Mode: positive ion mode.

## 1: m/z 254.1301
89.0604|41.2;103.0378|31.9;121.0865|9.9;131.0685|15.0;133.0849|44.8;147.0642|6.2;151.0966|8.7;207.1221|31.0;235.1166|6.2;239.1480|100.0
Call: No formula scored well. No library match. Retention time: 2.2 min.

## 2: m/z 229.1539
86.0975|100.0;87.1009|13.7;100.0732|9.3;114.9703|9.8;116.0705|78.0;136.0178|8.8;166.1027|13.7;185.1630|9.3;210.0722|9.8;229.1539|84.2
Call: Composition C11H21N2O3+; not identified further. A better scan would help confirm this. Retention time: 2.2 min.

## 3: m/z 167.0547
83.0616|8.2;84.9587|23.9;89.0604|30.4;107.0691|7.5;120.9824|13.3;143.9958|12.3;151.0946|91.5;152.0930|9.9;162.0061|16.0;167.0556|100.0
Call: Low-mass fragments fit 107.0691 C4H11O3+, 89.0604 C4H9O2+. Possible markers: 89.0604 (polyethylene glycol unit). No formula scored well. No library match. Retention time: 0.7 min.

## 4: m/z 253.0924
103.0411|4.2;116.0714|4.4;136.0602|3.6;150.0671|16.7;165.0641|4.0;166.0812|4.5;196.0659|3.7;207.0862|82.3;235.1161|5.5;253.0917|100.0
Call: Ion C10H13N4O4+, likely [M+H]+ of C10H12N4O4; structure open. Confidence 0.82. Retention time: 2.4 min.
Fragment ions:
m/z 116.0714 C5H10NO2+
m/z 136.0602 C4H10NO4+
m/z 207.0862 C9H11N4O2+ (loss of CH2O2)
m/z 253.0917 C10H13N4O4+ precursor

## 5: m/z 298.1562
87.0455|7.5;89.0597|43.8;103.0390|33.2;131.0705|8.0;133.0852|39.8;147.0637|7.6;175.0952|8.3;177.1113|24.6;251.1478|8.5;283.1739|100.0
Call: Low-mass fragments fit 89.0597 C4H9O2+. Possible markers: 89.0597 (polyethylene glycol unit). No formula scored well. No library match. Retention time: 2.4 min.

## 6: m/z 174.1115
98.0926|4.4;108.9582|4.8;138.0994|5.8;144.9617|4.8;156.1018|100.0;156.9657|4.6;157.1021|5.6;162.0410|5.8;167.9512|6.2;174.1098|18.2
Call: Ion C8H16NO3+, likely [M+H]+ of C8H15NO3; structure open. Confidence 0.88. Retention time: 2.3 min.
Fragment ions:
m/z 156.1018 C8H14NO2+ (loss of H2O)
Candidates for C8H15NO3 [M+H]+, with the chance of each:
swainsonine, OC1CN2CCCC(O)C2C1O: 0.34
other: 0.66

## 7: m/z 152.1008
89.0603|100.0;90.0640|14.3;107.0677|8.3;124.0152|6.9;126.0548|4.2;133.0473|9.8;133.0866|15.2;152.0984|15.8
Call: No formula scored well. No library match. Retention time: 0.8 min.

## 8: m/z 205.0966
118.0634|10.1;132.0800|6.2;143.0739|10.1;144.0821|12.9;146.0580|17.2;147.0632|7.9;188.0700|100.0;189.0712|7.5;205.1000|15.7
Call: [M+H]+ of C11H12N2O2, probably Tryptophan, NC(Cc1c[nH]c2ccccc12)C(=O)O. Likely class: Indoles and derivatives. A better scan would help confirm this. Confidence 0.87. Retention time: 2.1 min.
Fragment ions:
m/z 132.0800 C9H10N+ (*Cc1c[nH]c2ccccc12)
m/z 188.0700 C11H10NO2+ (loss of NH3)
Candidates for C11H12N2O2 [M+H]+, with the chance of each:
Tryptophan, NC(Cc1c[nH]c2ccccc12)C(=O)O: 0.87
other: 0.13

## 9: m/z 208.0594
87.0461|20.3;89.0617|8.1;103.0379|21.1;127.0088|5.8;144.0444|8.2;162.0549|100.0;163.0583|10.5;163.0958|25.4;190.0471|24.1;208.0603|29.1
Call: Ion C10H10NO4+, likely [M+H]+ of C10H9NO4; structure open. A better scan would help confirm this. Confidence 0.81. Retention time: 1.7 min.
Fragment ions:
m/z 103.0379 C4H7O3+
m/z 144.0444 C9H6NO+ (loss of CH2O2 + H2O)
m/z 162.0549 C9H8NO2+ (loss of CH2O2)
m/z 208.0603 C10H10NO4+ precursor
Candidates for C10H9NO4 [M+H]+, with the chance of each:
2-(6-hydroxy-2-oxo-1,3-dihydroindol-3-yl)acetic acid, O=C(O)CC1C(=O)Nc2cc(O)ccc21: 0.06
2-(7-hydroxy-2-oxo-1,3-dihydroindol-3-yl)acetic acid, O=C(O)CC1C(=O)Nc2c(O)cccc21: 0.06
2-(5-hydroxy-2-oxo-1,3-dihydroindol-3-yl)acetic acid, O=C(O)CC1C(=O)Nc2ccc(O)cc21 (in silico): 0.04
other: 0.84

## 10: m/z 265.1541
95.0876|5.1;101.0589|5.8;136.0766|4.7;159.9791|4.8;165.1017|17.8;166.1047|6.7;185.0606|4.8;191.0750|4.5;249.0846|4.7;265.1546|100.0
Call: Ion formula probably C14H21N2O3+. Retention time: 2.1 min.

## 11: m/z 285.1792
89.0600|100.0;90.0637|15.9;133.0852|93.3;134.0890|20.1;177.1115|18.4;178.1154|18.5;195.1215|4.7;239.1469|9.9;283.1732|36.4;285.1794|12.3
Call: Ion formula probably C14H25N2O4+. This ion alone may not settle the call. Confidence 0.50. Retention time: 2.4 min.

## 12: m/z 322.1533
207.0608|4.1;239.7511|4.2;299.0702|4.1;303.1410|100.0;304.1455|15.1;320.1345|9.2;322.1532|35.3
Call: Ion formula probably C19H20N3O2+. A better scan would help confirm this. Retention time: 2.3 min.

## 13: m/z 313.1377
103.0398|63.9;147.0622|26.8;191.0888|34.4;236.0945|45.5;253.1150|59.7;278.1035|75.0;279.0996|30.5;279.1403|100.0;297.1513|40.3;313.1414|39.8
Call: Ion formula probably C14H21N2O6+. This ion alone may not settle the call. Retention time: 2.4 min.

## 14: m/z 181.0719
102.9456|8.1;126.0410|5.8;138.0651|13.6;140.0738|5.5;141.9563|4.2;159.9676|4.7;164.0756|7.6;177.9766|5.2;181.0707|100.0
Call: [M+H]+ of C7H8N4O2; best candidate, uncertain: Theobromine, Cn1cnc2c1c(=O)[nH]c(=O)n2C. Retention time: 1.9 min.

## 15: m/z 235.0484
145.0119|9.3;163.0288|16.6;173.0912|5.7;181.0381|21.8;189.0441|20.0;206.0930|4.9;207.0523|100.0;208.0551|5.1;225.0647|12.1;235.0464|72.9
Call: Reads as metal adduct ion. Confidence 0.86. Retention time: 0.7 min.

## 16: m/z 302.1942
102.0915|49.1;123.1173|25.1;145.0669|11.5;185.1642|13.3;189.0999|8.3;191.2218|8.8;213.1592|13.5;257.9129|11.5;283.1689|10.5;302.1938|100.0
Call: Ion formula probably C15H28NO5+. A better scan would help confirm this. Retention time: 2.1 min.

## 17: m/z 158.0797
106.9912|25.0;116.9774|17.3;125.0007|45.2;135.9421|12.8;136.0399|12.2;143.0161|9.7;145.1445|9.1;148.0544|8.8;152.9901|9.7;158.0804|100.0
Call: No formula scored well. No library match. Retention time: 1.1 min.

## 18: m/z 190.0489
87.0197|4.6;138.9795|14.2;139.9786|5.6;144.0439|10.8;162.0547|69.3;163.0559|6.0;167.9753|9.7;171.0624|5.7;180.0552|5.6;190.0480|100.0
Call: Ion C10H8NO3+, likely [M+H]+ of C10H7NO3; structure open. A better scan would help confirm this. Confidence 0.84. Retention time: 2.3 min.
Fragment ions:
m/z 144.0439 C9H6NO+ (loss of CH2O2)
m/z 162.0547 C9H8NO2+ (loss of CO)
m/z 190.0480 C10H8NO3+ precursor
Candidates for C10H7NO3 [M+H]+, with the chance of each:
Kynurenic acid, O=C(O)c1cc(=O)c2ccccc2[nH]1: 0.47
8-hydroxy-2-quinolinecarboxylic acid, O=C(O)c1ccc2cccc(O)c2n1: 0.09
other: 0.44

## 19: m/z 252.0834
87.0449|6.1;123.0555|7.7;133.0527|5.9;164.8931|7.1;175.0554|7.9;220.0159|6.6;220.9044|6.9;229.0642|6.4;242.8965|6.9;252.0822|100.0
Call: Ion formula probably C10H15NNaO5+. This ion alone may not settle the call. Retention time: 2.1 min.

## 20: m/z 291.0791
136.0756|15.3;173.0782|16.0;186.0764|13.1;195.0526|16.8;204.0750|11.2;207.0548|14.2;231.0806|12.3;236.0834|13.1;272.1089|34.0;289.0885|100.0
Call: No formula scored well. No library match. Retention time: 2.2 min.

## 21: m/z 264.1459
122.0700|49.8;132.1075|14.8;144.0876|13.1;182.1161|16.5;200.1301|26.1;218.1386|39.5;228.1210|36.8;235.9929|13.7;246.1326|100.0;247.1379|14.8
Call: Ion formula probably C11H22NO6+. A better scan would help confirm this. Retention time: 0.7 min.

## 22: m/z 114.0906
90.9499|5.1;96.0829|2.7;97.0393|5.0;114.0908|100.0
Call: Ion formula probably C6H12NO+. A better scan would help confirm this. Retention time: 2.0 min.

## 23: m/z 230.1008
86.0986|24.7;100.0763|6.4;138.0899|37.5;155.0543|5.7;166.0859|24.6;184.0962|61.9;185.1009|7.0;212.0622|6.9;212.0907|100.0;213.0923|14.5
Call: Ion formula probably C10H16NO5+. A better scan would help confirm this. Confidence 0.76. Retention time: 2.1 min.
Fragment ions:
m/z 100.0763 C5H10NO+
m/z 166.0859 C9H12NO2+ (loss of CH2O2 + H2O)
m/z 184.0962 C9H14NO3+ (loss of CH2O2)
m/z 212.0907 C10H14NO4+ (loss of H2O)

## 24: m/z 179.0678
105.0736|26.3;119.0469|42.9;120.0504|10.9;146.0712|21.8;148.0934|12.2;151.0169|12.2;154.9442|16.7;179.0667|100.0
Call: Ion formula probably C8H12NaO3+. Retention time: 2.1 min.

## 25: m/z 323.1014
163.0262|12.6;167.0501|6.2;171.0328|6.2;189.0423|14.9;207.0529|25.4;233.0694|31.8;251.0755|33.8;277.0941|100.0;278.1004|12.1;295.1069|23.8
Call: Reads as metal adduct ion. Confidence 0.51. Retention time: 2.2 min.

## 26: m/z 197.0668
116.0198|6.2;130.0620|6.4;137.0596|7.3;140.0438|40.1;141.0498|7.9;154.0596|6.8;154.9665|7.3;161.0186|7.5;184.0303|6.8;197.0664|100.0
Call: Composition C7H9N4O3+; not identified further. A better scan would help confirm this. Retention time: 2.1 min.

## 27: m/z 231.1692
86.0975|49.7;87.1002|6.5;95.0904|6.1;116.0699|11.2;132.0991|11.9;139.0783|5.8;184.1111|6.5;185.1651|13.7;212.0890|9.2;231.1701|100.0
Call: Ion formula probably C11H23N2O3+. Retention time: 2.1 min.

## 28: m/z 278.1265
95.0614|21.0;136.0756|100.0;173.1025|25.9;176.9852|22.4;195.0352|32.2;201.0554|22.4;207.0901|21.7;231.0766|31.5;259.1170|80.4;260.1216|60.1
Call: Low-mass fragments fit 173.1025 C6H13N4O2+. No formula scored well. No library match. Retention time: 2.1 min.

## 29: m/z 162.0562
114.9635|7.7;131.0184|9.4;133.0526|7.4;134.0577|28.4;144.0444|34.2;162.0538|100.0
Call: Ion C9H8NO2+, likely [M+H]+ of C9H7NO2; structure open. Retention time: 0.6 min.

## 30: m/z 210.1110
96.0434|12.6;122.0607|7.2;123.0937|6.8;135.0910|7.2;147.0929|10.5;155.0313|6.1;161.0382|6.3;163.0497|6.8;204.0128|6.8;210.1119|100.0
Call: Ion formula probably C11H16NO3+. A better scan would help confirm this. Retention time: 2.3 min.

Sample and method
Sample origin: Homo sapiens
Instrument: maXis
Study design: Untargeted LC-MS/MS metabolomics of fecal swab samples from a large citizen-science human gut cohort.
Material: feces
Clinical group: healthy
Extract: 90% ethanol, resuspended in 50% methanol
Study: AmericanGut3K dataset
MassIVE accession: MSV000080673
